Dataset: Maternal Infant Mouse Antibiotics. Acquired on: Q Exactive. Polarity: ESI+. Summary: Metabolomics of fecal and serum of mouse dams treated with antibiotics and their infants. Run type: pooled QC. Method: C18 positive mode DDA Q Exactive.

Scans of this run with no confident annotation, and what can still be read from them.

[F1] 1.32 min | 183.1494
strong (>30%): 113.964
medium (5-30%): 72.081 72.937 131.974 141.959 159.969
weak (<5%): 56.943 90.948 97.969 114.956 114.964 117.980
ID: Likely inorganic or metal-containing ion. Estimated probability 0.80.

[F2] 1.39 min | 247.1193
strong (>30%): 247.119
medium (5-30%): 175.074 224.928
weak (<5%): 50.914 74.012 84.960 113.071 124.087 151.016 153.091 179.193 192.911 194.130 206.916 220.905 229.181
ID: Low-mass fragments fit 124.087 C6H10N3+, 113.071 C5H9N2O+.

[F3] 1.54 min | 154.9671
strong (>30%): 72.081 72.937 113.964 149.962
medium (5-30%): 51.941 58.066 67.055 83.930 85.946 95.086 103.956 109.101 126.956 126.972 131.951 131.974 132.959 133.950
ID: Likely inorganic or metal-containing ion. Estimated probability 0.80.

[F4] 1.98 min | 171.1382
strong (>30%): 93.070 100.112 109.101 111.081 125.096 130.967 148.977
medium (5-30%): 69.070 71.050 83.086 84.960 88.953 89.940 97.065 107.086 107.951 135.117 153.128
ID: Likely formula C10H18O2 ([M+H]+, ion C10H19O2+). Much of the strong signal is not assigned to this ion.

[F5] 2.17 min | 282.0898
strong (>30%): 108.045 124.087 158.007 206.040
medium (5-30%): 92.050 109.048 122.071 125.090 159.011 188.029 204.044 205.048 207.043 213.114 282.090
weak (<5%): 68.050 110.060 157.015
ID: Low-mass fragments fit 124.087 C6H10N3+, 122.071 C6H8N3+, 108.045 C6H6NO+, 92.050 C6H6N+.

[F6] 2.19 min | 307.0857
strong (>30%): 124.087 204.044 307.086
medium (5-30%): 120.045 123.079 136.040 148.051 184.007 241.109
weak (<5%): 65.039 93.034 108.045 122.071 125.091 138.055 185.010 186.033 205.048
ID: [M+H]+ of C13H14N4O3S, probably Cc1cc(C)nc(NS(=O)(=O)c2ccc(NC=O)cc2)n1. Likely class: Benzene and substituted derivatives. Estimated probability 0.73.
Assigned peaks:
- m/z 65.039 C5H5+
- m/z 93.034 C6H5O+
- m/z 108.045 C6H6NO+
- m/z 120.045 C7H6NO+ (piece *c1ccc(NC=O)cc1)
- m/z 122.071 C6H8N3+ (piece *Nc1nc(C)cc(C)n1)
- m/z 123.079 C6H9N3+•
- m/z 124.087 C6H10N3+ (piece *Nc1nc(C)cc(C)n1)
- m/z 136.040 C7H6NO2+
- m/z 138.055 C7H8NO2+
- m/z 148.051 C7H6N3O+
- m/z 184.007 C7H6NO3S+ (piece *S(=O)(=O)c1ccc(NC=O)cc1)
- m/z 186.033 C6H8N3O2S+ (piece *S(=O)(=O)Nc1nc(C)cc(C)n1)
- m/z 204.044 C6H10N3O3S+
- m/z 241.109 C13H13N4O+
- m/z 307.086 C13H15N4O3S+ (precursor)
Candidates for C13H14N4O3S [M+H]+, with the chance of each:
- 73% Cc1cc(C)nc(NS(=O)(=O)c2ccc(NC=O)cc2)n1
- 27% other

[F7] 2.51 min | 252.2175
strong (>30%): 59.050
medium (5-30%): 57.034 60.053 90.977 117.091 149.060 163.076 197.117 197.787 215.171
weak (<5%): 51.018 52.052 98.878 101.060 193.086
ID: No confident match or formula.

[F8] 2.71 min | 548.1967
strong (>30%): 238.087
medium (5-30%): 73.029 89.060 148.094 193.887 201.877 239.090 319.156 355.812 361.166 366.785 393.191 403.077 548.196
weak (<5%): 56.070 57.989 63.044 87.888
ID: Low-mass fragments fit 89.060 C4H9O2+, 73.029 C3H5O2+.

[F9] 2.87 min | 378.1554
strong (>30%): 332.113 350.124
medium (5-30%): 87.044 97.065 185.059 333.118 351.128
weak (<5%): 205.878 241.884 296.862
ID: Best ion formula, uncertain: C19H24NO7+. Estimated probability 0.75.
Assigned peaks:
- m/z 87.044 C4H7O2+
- m/z 97.065 C6H9O+
- m/z 185.059 C12H9O2+
- m/z 332.113 C17H18NO6+
- m/z 350.124 C17H20NO7+

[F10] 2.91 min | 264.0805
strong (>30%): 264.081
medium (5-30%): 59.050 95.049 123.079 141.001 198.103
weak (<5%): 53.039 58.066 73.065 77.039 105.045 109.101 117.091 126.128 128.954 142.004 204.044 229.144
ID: Tentatively N-(4,6-dimethylpyrimidin-2-yl)benzenesulfonamide, Cc1cc(C)nc(NS(=O)(=O)c2ccccc2)n1 (C12H13N3O2S, [M+H]+). Likely class: Benzene and substituted derivatives. Estimated probability 0.66.
Assigned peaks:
- m/z 53.039 C4H5+
- m/z 58.066 C3H8N+
- m/z 59.050 C3H7O+
- m/z 73.065 C4H9O+
- m/z 77.039 C6H5+
- m/z 95.049 C6H7O+
- m/z 105.045 C6H5N2+
- m/z 123.079 C6H9N3+•
- m/z 141.001 C6H5O2S+
- m/z 198.103 C12H12N3+
- m/z 264.081 C12H14N3O2S+ (precursor)
Candidates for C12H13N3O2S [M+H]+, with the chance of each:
- 66% N-(4,6-dimethylpyrimidin-2-yl)benzenesulfonamide, Cc1cc(C)nc(NS(=O)(=O)c2ccccc2)n1
- 34% other

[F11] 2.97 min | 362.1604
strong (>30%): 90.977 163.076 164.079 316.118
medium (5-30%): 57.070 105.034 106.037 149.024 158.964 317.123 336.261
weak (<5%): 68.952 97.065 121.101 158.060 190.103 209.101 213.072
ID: Likely formula C19H23NO6 ([M+H]+, ion C19H24NO6+). Estimated probability 0.85.
Assigned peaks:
- m/z 57.070 C4H9+
- m/z 97.065 C6H9O+
- m/z 105.034 C7H5O+
- m/z 121.101 C9H13+
- m/z 149.024 C8H5O3+
- m/z 163.076 C10H11O2+
- m/z 316.118 C17H18NO5+

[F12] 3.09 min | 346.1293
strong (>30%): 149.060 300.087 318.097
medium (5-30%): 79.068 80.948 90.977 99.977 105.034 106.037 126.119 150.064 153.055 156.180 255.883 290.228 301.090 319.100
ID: Likely formula C18H19NO6 ([M+H]+, ion C18H20NO6+). Estimated probability 0.90.
Assigned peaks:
- m/z 105.034 C7H5O+
- m/z 149.060 C9H9O2+
- m/z 153.055 C8H9O3+
- m/z 300.087 C16H14NO5+
- m/z 318.097 C16H16NO6+

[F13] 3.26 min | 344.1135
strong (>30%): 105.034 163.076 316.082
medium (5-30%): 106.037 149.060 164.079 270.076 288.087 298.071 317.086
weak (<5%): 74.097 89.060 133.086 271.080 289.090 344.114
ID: Likely formula C18H17NO6 ([M+H]+, ion C18H18NO6+). A better scan would help confirm this. Estimated probability 0.72.
Assigned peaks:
- m/z 89.060 C4H9O2+
- m/z 105.034 C7H5O+
- m/z 149.060 C9H9O2+
- m/z 163.076 C10H11O2+
- m/z 270.076 C15H12NO4+
- m/z 288.087 C15H14NO5+
- m/z 298.071 C16H12NO5+
- m/z 316.082 C16H14NO6+
- m/z 344.114 C18H18NO6+ (precursor)

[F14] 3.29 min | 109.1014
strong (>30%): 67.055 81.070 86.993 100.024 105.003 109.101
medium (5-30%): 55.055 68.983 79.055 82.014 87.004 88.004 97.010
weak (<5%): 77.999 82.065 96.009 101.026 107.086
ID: Best ion formula, uncertain: C8H13+. May be an in-source fragment.

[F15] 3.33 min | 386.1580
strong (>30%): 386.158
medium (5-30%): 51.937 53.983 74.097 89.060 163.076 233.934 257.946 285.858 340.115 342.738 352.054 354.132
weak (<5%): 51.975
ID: Best ion formula, uncertain: C19H25NNaO6+. A better scan would help confirm this. Estimated probability 0.80.
Assigned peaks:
- m/z 74.097 C4H12N+
- m/z 89.060 C4H9O2+
- m/z 163.076 C10H11O2+
- m/z 340.115 C17H19NNaO5+
- m/z 354.132 C18H21NNaO5+
- m/z 386.158 C19H25NNaO6+ (precursor)

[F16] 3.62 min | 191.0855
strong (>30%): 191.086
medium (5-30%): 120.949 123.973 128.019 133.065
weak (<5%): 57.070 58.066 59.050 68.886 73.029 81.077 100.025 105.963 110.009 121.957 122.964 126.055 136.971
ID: Best ion formula, uncertain: C15H11+. May be an in-source fragment.

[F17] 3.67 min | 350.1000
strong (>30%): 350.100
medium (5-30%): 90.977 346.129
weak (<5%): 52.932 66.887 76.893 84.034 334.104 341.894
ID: The ion is C18H17NNaO5+. Another ion of the same compound would help confirm this.

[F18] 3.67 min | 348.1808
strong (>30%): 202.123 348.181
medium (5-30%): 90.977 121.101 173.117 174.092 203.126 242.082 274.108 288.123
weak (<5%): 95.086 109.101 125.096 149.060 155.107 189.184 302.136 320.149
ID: Best ion formula, uncertain: C19H26NO5+. Estimated probability 0.51.
Assigned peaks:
- m/z 95.086 C7H11+
- m/z 109.101 C8H13+
- m/z 121.101 C9H13+
- m/z 125.096 C8H13O+
- m/z 149.060 C9H9O2+
- m/z 155.107 C9H15O2+
- m/z 173.117 C9H17O3+
- m/z 174.092 C11H12NO+
- m/z 202.123 C13H16NO+
- m/z 274.108 C15H16NO4+
- m/z 288.123 C16H18NO4+
- m/z 320.149 C17H22NO5+
- m/z 348.181 C19H26NO5+ (precursor)

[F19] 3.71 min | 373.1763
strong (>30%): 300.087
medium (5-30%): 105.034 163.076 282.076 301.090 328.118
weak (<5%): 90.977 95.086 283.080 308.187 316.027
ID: Best ion formula, uncertain: C20H25N2O5+. Another ion of the same compound would help confirm this. Estimated probability 0.54.
Assigned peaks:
- m/z 105.034 C7H5O+
- m/z 163.076 C10H11O2+
- m/z 300.087 C16H14NO5+
- m/z 328.118 C18H18NO5+

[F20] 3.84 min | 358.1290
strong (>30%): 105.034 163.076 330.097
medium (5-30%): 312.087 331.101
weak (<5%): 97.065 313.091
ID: Likely formula C19H19NO6 ([M+H]+, ion C19H20NO6+). Estimated probability 0.71.
Assigned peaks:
- m/z 105.034 C7H5O+
- m/z 163.076 C10H11O2+
- m/z 312.087 C17H14NO5+
- m/z 330.097 C17H16NO6+

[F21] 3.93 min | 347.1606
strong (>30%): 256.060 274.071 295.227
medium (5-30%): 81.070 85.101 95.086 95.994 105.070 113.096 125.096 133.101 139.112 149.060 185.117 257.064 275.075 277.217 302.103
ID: Best ion formula, uncertain: C18H23N2O5+. Another ion of the same compound would help confirm this. Estimated probability 0.74.
Assigned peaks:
- m/z 81.070 C6H9+
- m/z 85.101 C6H13+
- m/z 95.086 C7H11+
- m/z 105.070 C8H9+
- m/z 113.096 C7H13O+
- m/z 125.096 C8H13O+
- m/z 133.101 C10H13+
- m/z 139.112 C9H15O+
- m/z 149.060 C9H9O2+
- m/z 185.117 C10H17O3+
- m/z 274.071 C14H12NO5+
- m/z 302.103 C16H16NO5+

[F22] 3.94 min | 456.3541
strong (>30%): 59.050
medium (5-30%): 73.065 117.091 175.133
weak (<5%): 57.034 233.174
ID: Likely formula C22H46O8 ([M+NH4]+, ion C22H50NO8+). Likely class: Organooxygen compounds. Estimated probability 0.88.
Assigned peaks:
- m/z 57.034 C3H5O+
- m/z 59.050 C3H7O+
- m/z 73.065 C4H9O+
- m/z 117.091 C6H13O2+
- m/z 175.133 C9H19O3+

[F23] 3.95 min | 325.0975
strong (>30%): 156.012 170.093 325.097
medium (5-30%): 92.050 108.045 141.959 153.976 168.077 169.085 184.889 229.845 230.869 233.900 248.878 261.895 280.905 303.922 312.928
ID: Low-mass fragments fit 170.093 C7H12N3O2+, 168.077 C7H10N3O2+, 108.045 C6H6NO+, 92.050 C6H6N+.

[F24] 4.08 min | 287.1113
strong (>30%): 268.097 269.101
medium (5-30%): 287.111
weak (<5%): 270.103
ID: Tentatively Coumarin 343, O=C(O)c1cc2cc3c4c(c2oc1=O)CCCN4CCC3 (C16H15NO4, [M+H]+). The selected precursor is its M+1 isotope peak. Estimated probability 0.63.

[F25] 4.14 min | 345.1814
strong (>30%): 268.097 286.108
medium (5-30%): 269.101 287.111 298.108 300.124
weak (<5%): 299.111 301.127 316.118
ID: Best ion formula, uncertain: C19H25N2O4+. Estimated probability 0.77.
Assigned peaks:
- m/z 268.097 C16H14NO3+
- m/z 286.108 C16H16NO4+
- m/z 300.124 C17H18NO4+
Candidates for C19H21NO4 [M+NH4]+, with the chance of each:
- 12% CCCOC(=O)c1cccc(N2C(=O)C3C4CCC(C4)C3C2=O)c1
- 8% CC(C)OC(=O)c1cccc(N2C(=O)C3C4CCC(C4)C3C2=O)c1
- 4% CC(C)OC(=O)c1cc2cc3c4c(c2oc1=O)CCCN4CCC3
- 76% other
